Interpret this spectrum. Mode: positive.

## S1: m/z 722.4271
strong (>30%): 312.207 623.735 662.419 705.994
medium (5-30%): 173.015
Ion formula probably C41H61N3O6P+. (p = 0.51). RT 35.6 min.

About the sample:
Source: Mus musculus
MS platform: LTQ Orbitrap Velos
Preparation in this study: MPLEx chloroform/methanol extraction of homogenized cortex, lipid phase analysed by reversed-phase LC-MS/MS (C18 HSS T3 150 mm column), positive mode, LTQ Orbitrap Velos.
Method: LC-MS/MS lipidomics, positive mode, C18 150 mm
Strain: C57BL/6J
Material: brain cortex
Extract: MPLEx chloroform/methanol, lipid phase
Treatment: West Nile virus E218A mutant
Time: 6 days
Project: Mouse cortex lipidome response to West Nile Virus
Tags: omics, lipidomics, WNV
MassIVE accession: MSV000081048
